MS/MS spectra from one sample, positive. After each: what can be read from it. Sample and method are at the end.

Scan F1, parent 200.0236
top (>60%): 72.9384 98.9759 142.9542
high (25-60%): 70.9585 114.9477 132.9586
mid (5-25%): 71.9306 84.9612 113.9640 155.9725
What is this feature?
Likely inorganic or metal-containing ion. It comes off at 815 s.

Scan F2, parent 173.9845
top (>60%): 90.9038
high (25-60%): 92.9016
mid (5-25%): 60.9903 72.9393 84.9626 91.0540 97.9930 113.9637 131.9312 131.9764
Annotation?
Likely inorganic or metal-containing ion. It comes off at 818 s.

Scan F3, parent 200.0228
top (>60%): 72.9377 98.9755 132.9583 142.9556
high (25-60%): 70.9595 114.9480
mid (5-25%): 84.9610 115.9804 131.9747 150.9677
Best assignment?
Likely inorganic or metal-containing ion. It comes off at 818 s.

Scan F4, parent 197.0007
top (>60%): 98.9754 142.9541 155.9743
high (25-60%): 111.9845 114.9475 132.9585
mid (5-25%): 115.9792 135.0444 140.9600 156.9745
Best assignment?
Likely inorganic or metal-containing ion. It comes off at 806 s.

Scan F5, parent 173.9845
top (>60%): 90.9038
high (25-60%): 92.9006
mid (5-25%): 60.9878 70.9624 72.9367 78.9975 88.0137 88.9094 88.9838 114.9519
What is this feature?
Likely inorganic or metal-containing ion. It comes off at 820 s.

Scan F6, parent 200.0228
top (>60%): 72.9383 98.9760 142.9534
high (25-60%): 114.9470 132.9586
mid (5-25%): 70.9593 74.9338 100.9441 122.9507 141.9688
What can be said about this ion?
Likely inorganic or metal-containing ion. It comes off at 813 s.

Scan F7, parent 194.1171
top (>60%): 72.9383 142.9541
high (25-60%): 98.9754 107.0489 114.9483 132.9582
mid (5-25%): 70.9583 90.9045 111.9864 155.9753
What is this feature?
Likely inorganic or metal-containing ion. It comes off at 804 s.

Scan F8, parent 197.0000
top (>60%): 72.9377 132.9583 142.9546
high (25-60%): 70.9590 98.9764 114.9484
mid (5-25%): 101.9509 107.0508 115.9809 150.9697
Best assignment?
Likely inorganic or metal-containing ion. It comes off at 816 s.

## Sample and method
Sample origin: Pseudomonas aeruginosa
Instrument: maXis
Study design: Example dataset for a feature-based molecular networking protocol for metabolite annotation, using LC-MS/MS data from Pseudomonas aeruginosa PA14.
Method: Bruker maXis LC-MS/MS
Strain: PA14
Data set: MIMB Feature Based Molecular Networking for Metabolite Annotation Sample Data
Tags: Pseudomonas aeruginosa
Accession: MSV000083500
